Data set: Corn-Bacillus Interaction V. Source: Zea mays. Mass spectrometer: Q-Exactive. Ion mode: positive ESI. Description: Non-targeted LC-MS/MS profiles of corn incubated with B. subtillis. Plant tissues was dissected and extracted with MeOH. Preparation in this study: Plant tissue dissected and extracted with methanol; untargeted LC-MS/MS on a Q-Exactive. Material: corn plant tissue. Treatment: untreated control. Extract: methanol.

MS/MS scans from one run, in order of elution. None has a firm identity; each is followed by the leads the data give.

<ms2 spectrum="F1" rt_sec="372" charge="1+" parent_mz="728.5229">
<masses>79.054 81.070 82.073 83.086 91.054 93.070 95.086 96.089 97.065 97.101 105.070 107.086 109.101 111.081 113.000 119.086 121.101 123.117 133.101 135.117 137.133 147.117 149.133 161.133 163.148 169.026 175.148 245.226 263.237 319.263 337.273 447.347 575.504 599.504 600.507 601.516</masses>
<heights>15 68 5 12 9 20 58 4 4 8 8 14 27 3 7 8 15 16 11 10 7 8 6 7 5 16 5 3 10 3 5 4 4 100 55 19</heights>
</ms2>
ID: [M+NH4]+ of C40H71O8P; probably CCCCCC=CCC=CCCCCCCCC(=O)OCC(COP(=O)(O)OC)OC(=O)CCCCCCCC=CCC=CCCCCC or a near isomer. (p = 0.72).
Peak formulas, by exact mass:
601.516 = C39H69O4+
599.504 = C39H67O4+
575.504 = C37H67O4+
447.347 = C28H47O4+
337.273 = C21H37O3+
263.237 = C18H31O+
175.148 = C13H19+
169.026 = C4H10O5P+
163.148 = C12H19+
161.133 = C12H17+
149.133 = C11H17+
147.117 = C11H15+
137.133 = C10H17+
135.117 = C10H15+
133.101 = C10H13+
123.117 = C9H15+
121.101 = C9H13+
119.086 = C9H11+
113.000 = CH6O4P+
109.101 = C8H13+
107.086 = C8H11+
105.070 = C8H9+
97.101 = C7H13+
95.086 = C7H11+
93.070 = C7H9+
91.054 = C7H7+
83.086 = C6H11+
81.070 = C6H9+
79.054 = C6H7+
Possible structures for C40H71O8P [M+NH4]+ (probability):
CCCCCC=CCC=CCCCCCCCC(=O)OCC(COP(=O)(O)OC)OC(=O)CCCCCCCC=CCC=CCCCCC: 0.72
CCC=CCC=CCC=CCCCCCCCCCC(=O)OC(COC(=O)CCCCCCCC=CCCCCCC)COP(=O)(O)OC: 0.03
none of these: 0.25

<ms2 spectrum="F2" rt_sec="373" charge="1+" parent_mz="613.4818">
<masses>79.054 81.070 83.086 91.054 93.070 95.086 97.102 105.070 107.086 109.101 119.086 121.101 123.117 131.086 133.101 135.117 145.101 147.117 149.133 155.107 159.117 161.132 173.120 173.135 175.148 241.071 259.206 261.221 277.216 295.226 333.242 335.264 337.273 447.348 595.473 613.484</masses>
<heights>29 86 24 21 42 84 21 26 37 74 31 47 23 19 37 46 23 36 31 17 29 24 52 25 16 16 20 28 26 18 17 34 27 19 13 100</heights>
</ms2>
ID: C39H65O5+; most likely C39H64O5 as [M+H]+. No structure assigned. (p = 0.72).
Peak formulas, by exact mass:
613.484 = precursor
595.473 = C39H63O4+ (loss of H2O)
447.348 = C28H47O4+
337.273 = C21H37O3+
333.242 = C21H33O3+
295.226 = C18H31O3+
277.216 = C18H29O2+
261.221 = C18H29O+
259.206 = C18H27O+
175.148 = C13H19+
161.132 = C12H17+
159.117 = C12H15+
155.107 = C9H15O2+
149.133 = C11H17+
147.117 = C11H15+
145.101 = C11H13+
135.117 = C10H15+
133.101 = C10H13+
131.086 = C10H11+
123.117 = C9H15+
121.101 = C9H13+
119.086 = C9H11+
109.101 = C8H13+
107.086 = C8H11+
105.070 = C8H9+
97.102 = C7H13+
95.086 = C7H11+
93.070 = C7H9+
91.054 = C7H7+
83.086 = C6H11+
81.070 = C6H9+
79.054 = C6H7+

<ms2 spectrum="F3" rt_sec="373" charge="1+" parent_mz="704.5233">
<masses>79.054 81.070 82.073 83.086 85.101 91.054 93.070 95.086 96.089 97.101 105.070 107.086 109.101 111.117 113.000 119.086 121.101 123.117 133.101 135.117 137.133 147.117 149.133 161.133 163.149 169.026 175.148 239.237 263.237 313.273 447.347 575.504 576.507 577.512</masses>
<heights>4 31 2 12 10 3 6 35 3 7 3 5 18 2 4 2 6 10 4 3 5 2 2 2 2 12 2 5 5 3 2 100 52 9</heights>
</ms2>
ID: [M+NH4]+ of C38H71O8P; a weak lead is CCCCCC=CCC=CCCCCCCCC(=O)OC(COC(=O)CCCCCCCCCCCCCCC)COP(=O)(O)OC or something close to it. Class: Glycerophospholipids. (p = 0.54).
Peak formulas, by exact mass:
575.504 = C37H67O4+
263.237 = C18H31O+
239.237 = C16H31O+
169.026 = C4H10O5P+
137.133 = C10H17+
123.117 = C9H15+
121.101 = C9H13+
109.101 = C8H13+
107.086 = C8H11+
97.101 = C7H13+
95.086 = C7H11+
93.070 = C7H9+
85.101 = C6H13+
83.086 = C6H11+
81.070 = C6H9+
79.054 = C6H7+
Possible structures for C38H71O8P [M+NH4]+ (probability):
CCCCCC=CCC=CCCCCCCCC(=O)OC(COC(=O)CCCCCCCCCCCCCCC)COP(=O)(O)OC: 0.54
CCCCCC=CCC=CCCCCCCCC(=O)OCC(COP(=O)(O)OC)OC(=O)CCCCCCCCCCCCCCC (in silico): 0.04
CCCCCC=CCCCCCCCC(=O)OCC(COP(=O)(O)OC)OC(=O)CCCCCCCC=CCCCCCCCCC: 0.03
none of these: 0.39

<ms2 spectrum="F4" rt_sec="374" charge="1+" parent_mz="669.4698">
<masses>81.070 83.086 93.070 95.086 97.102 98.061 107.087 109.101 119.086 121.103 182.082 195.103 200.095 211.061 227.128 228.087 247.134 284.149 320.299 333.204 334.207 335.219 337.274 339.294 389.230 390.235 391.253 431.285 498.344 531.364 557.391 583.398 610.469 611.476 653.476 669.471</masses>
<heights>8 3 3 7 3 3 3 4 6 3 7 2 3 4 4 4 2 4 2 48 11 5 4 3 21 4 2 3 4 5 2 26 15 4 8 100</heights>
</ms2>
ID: Small ions: 119.086 C9H11+, 109.101 C8H13+, 98.061 C5H8NO+, 95.086 C7H11+, 93.070 C7H9+, 83.086 C6H11+, 81.070 C6H9+. Ranked ion formulas (unconfirmed): C36H65N2O9+ 0.09.

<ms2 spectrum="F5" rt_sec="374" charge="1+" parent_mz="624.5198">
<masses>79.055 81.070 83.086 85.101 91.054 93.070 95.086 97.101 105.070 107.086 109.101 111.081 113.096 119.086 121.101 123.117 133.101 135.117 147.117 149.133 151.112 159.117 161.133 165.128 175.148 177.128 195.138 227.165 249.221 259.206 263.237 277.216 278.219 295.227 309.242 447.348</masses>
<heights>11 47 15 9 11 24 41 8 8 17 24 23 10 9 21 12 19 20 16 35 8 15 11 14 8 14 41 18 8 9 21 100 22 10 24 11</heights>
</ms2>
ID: C37H70NO6+; most likely C37H66O6 as [M+NH4]+. No structure assigned. (p = 0.81).
Peak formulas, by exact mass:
309.242 = C19H33O3+
295.227 = C18H31O3+
277.216 = C18H29O2+
263.237 = C18H31O+
259.206 = C18H27O+
249.221 = C17H29O+
227.165 = C13H23O3+
195.138 = C12H19O2+
177.128 = C12H17O+
175.148 = C13H19+
165.128 = C11H17O+
161.133 = C12H17+
159.117 = C12H15+
151.112 = C10H15O+
149.133 = C11H17+
147.117 = C11H15+
135.117 = C10H15+
133.101 = C10H13+
123.117 = C9H15+
121.101 = C9H13+
119.086 = C9H11+
113.096 = C7H13O+
111.081 = C7H11O+
109.101 = C8H13+
107.086 = C8H11+
105.070 = C8H9+
97.101 = C7H13+
95.086 = C7H11+
93.070 = C7H9+
91.054 = C7H7+
85.101 = C6H13+
83.086 = C6H11+
81.070 = C6H9+
79.055 = C6H7+

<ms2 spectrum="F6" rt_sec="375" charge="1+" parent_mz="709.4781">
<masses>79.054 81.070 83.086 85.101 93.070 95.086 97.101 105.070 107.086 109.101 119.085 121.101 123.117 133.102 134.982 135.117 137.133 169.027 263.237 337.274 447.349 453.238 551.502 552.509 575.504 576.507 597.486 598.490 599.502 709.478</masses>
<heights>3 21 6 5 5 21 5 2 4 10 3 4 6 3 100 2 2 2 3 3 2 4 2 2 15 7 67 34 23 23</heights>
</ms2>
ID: C38H71NaO8P+; most likely C38H71O8P as [M+Na]+. No structure assigned. Class: Glycerophospholipids. (p = 0.93).
Peak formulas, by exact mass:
709.478 = precursor
599.502 = C37H68NaO4+
453.238 = C22H39NaO6P+
134.982 = CH5NaO4P+
123.117 = C9H15+
109.101 = C8H13+
97.101 = C7H13+
95.086 = C7H11+
93.070 = C7H9+
85.101 = C6H13+
83.086 = C6H11+
81.070 = C6H9+
Possible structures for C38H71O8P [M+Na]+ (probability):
CCCCCC=CCC=CCCCCCCCC(=O)OC(COC(=O)CCCCCCCCCCCCCCC)COP(=O)(O)OC: 0.30
CCCC=CCC=CCCCCCCCC(=O)OC(COC(=O)CCCCCCCCCCCCCCCCC)COP(=O)(O)OC: 0.07
none of these: 0.63

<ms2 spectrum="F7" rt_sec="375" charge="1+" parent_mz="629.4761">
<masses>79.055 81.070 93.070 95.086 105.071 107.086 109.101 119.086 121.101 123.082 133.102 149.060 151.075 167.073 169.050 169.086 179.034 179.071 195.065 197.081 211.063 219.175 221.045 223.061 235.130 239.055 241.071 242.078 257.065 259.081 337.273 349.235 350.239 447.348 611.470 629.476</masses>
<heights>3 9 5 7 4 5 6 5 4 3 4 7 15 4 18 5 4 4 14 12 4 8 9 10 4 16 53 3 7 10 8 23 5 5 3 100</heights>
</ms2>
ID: Ion formula probably C37H66NaO6+. (p = 0.59).
Peak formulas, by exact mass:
629.476 = precursor
349.235 = C19H34NaO4+
241.071 = C11H13O6+
235.130 = C12H20NaO3+
223.061 = C11H11O5+
219.175 = C15H23O+
197.081 = C10H13O4+
195.065 = C10H11O4+
179.071 = C10H11O3+
179.034 = C9H7O4+
169.086 = C9H13O3+
169.050 = C8H9O4+
151.075 = C9H11O2+
149.060 = C9H9O2+
133.102 = C10H13+
121.101 = C9H13+
119.086 = C9H11+
109.101 = C8H13+
107.086 = C8H11+
95.086 = C7H11+
93.070 = C7H9+
81.070 = C6H9+
79.055 = C6H7+

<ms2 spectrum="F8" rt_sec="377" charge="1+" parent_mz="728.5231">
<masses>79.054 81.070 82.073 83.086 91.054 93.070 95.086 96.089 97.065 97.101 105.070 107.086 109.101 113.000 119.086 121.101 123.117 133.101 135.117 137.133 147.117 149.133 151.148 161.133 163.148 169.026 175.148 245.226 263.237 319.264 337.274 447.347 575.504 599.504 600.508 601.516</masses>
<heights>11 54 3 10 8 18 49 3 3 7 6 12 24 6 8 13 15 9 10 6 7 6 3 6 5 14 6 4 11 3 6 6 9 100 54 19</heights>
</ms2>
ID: Ion formula probably C40H75NO8P+. (p = 0.79).
Peak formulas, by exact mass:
601.516 = C39H69O4+
599.504 = C39H67O4+
575.504 = C37H67O4+
447.347 = C28H47O4+
337.274 = C21H37O3+
263.237 = C18H31O+
175.148 = C13H19+
169.026 = C4H10O5P+
163.148 = C12H19+
161.133 = C12H17+
149.133 = C11H17+
147.117 = C11H15+
137.133 = C10H17+
135.117 = C10H15+
133.101 = C10H13+
123.117 = C9H15+
121.101 = C9H13+
119.086 = C9H11+
113.000 = CH6O4P+
109.101 = C8H13+
107.086 = C8H11+
105.070 = C8H9+
97.101 = C7H13+
95.086 = C7H11+
93.070 = C7H9+
91.054 = C7H7+
83.086 = C6H11+
81.070 = C6H9+
79.054 = C6H7+

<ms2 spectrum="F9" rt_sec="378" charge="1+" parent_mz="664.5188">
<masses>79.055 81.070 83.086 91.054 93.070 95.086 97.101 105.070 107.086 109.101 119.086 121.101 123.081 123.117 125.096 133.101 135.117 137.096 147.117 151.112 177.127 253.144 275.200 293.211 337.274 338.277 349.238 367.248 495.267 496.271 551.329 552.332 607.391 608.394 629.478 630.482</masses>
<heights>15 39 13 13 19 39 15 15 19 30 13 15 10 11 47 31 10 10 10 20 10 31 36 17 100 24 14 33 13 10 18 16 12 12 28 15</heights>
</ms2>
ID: Ion formula probably C39H70NO7+. (p = 0.51).
Peak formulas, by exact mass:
629.478 = C39H65O6+ (loss of H2O + NH3)
367.248 = C21H35O5+
349.238 = C21H33O4+
337.274 = C21H37O3+
293.211 = C18H29O3+
275.200 = C18H27O2+
253.144 = C14H21O4+
177.127 = C12H17O+
151.112 = C10H15O+
147.117 = C11H15+
137.096 = C9H13O+
135.117 = C10H15+
133.101 = C10H13+
125.096 = C8H13O+
123.117 = C9H15+
123.081 = C8H11O+
121.101 = C9H13+
119.086 = C9H11+
109.101 = C8H13+
107.086 = C8H11+
105.070 = C8H9+
97.101 = C7H13+
95.086 = C7H11+
93.070 = C7H9+
91.054 = C7H7+
83.086 = C6H11+
81.070 = C6H9+
79.055 = C6H7+

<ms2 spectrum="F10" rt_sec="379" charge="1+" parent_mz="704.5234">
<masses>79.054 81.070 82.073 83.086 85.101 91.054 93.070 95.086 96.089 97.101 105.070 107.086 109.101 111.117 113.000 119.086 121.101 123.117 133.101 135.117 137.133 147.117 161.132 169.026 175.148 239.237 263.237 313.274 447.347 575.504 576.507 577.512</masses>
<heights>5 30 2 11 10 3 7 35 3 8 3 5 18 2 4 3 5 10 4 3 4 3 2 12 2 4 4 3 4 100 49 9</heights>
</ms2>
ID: [M+NH4]+ of C38H71O8P; a weak lead is CCCCC=CCC=CCCCCCCCC(=O)OC(COC(=O)CCCCCCCCCCCCCCCC)COP(=O)(O)OC or something close to it. Class: Glycerophospholipids. (p = 0.52).
Peak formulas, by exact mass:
575.504 = C37H67O4+
263.237 = C18H31O+
239.237 = C16H31O+
169.026 = C4H10O5P+
137.133 = C10H17+
123.117 = C9H15+
121.101 = C9H13+
113.000 = CH6O4P+
109.101 = C8H13+
107.086 = C8H11+
97.101 = C7H13+
95.086 = C7H11+
93.070 = C7H9+
85.101 = C6H13+
83.086 = C6H11+
81.070 = C6H9+
79.054 = C6H7+
Possible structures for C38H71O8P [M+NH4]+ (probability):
CCCCCC=CCC=CCCCCCCCC(=O)OC(COC(=O)CCCCCCCCCCCCCCC)COP(=O)(O)OC: 0.30
CCCCC=CCC=CCCCCCCCC(=O)OC(COC(=O)CCCCCCCCCCCCCCCC)COP(=O)(O)OC: 0.04
none of these: 0.66

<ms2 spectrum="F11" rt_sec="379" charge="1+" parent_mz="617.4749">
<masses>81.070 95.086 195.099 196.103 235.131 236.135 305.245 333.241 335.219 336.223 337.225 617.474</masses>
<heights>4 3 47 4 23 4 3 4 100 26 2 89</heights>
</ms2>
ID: C36H66NaO6+; most likely C36H66O6 as [M+Na]+. No structure assigned. A better scan would help confirm this. (p = 0.82).
Peak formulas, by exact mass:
617.474 = precursor
335.219 = C18H32NaO4+
235.131 = C12H20NaO3+
195.099 = C9H16NaO3+

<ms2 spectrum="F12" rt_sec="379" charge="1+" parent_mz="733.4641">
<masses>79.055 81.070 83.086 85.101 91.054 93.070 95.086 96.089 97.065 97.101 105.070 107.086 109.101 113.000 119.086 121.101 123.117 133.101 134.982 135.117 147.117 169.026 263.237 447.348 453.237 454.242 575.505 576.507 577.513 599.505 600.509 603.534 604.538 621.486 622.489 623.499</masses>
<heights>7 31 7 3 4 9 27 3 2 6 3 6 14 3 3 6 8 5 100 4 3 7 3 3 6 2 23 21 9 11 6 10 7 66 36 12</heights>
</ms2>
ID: Small ions: 133.101 C10H13+, 123.117 C9H15+, 121.101 C9H13+, 109.101 C8H13+, 107.086 C8H11+, 97.101 C7H13+, 95.086 C7H11+, 93.070 C7H9+, 83.086 C6H11+, 81.070 C6H9+, 79.055 C6H7+.

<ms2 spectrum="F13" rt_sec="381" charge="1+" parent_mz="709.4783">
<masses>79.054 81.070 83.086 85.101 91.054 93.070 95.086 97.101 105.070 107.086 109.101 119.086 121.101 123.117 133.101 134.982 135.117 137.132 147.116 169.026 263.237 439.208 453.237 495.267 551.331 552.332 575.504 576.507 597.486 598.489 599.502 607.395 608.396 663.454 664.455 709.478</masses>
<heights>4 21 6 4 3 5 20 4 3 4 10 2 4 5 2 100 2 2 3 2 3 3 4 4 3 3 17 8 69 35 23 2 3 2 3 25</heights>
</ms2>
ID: C38H71NaO8P+; most likely C38H71O8P as [M+Na]+. No structure assigned. Class: Glycerophospholipids. (p = 0.93).
Peak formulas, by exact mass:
709.478 = precursor
599.502 = C37H68NaO4+
453.237 = C22H39NaO6P+
134.982 = CH5NaO4P+
123.117 = C9H15+
109.101 = C8H13+
107.086 = C8H11+
95.086 = C7H11+
93.070 = C7H9+
85.101 = C6H13+
83.086 = C6H11+
81.070 = C6H9+
Possible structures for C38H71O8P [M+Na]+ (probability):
CCCCCC=CCC=CCCCCCCCC(=O)OC(COC(=O)CCCCCCCCCCCCCCC)COP(=O)(O)OC: 0.30
CCCC=CCC=CCCCCCCCC(=O)OC(COC(=O)CCCCCCCCCCCCCCCCC)COP(=O)(O)OC: 0.07
none of these: 0.63

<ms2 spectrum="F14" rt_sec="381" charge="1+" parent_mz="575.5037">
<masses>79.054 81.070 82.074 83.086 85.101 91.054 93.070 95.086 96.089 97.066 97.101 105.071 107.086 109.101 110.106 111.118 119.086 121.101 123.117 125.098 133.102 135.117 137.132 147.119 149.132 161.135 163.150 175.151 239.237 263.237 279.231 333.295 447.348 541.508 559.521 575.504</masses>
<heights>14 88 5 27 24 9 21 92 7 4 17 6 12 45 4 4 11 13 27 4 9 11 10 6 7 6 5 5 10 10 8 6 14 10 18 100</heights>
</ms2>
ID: Ranked ion formulas (unconfirmed): C37H67O4+ 0.65. Assuming C37H67O4+: assigned ions: 447.348 C28H47O4+, 279.231 C18H31O2+, 263.237 C18H31O+, 239.237 C16H31O+, 149.132 C11H17+, 137.132 C10H17+, 135.117 C10H15+, 133.102 C10H13+, 123.117 C9H15+, 121.101 C9H13+, 119.086 C9H11+, 109.101 C8H13+, 107.086 C8H11+, 97.101 C7H13+, 97.066 C6H9O+, 95.086 C7H11+, 93.070 C7H9+, 91.054 C7H7+, 85.101 C6H13+, 83.086 C6H11+, 81.070 C6H9+, 79.054 C6H7+.

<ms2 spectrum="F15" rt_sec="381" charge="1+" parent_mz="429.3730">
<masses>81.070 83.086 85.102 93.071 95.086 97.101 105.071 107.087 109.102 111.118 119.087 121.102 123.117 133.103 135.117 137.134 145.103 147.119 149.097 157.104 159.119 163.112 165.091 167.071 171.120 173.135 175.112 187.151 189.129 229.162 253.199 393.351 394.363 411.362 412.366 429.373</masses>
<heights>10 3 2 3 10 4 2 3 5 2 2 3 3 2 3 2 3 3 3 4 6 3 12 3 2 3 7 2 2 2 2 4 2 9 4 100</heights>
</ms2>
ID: [M+H]+ of C29H48O2; a weak lead is CCC(CCC(C)C1CCC2C3C(=O)C=C4CC(O)CCC4(C)C3CCC12C)C(C)C or something close to it. Class: Steroids and steroid derivatives. (p = 0.51).
Peak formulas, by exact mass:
429.373 = precursor
411.362 = C29H47O+ (loss of H2O)
393.351 = C29H45+ (loss of 2 H2O)
175.112 = C12H15O+
165.091 = C10H13O2+
163.112 = C11H15O+
149.097 = C10H13O+
135.117 = C10H15+
123.117 = C9H15+
121.102 = C9H13+
109.102 = C8H13+
97.101 = C7H13+
95.086 = C7H11+
93.071 = C7H9+
85.102 = C6H13+
83.086 = C6H11+
81.070 = C6H9+
Possible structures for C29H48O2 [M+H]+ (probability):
CCC(CCC(C)C1CCC2C3C(=O)C=C4CC(O)CCC4(C)C3CCC12C)C(C)C: 0.36
Stigmastane-3,6-dione, CCC(CCC(C)C1CCC2C3CC(=O)C4CC(=O)CCC4(C)C3CCC12C)C(C)C: 0.05
CCC(CCC(C)C1CCC2C3C(C=O)=C4CC(O)CCC4(C)C3CCC12C)C(C)C: 0.05
CCC(CCC(C)C1CCC2C3C(=O)C(=O)C4CCCCC4(C)C3CCC12C)C(C)C: 0.04
CC(C)C(CCO)CCC(C)C1CCC2C3C(=O)C=C4CCCCC4(C)C3CCC12C: 0.03
none of these: 0.47

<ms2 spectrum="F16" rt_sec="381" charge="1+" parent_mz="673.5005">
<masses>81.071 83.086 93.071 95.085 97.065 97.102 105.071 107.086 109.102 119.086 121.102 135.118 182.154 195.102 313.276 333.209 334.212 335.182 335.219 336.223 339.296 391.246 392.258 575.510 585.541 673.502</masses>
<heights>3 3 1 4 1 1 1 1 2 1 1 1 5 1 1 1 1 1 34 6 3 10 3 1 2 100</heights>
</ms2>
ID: Ion formula probably C39H70NaO7+.
Peak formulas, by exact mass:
673.502 = precursor
335.219 = C18H32NaO4+
335.182 = C17H28NaO5+
95.085 = C7H11+
83.086 = C6H11+
81.071 = C6H9+
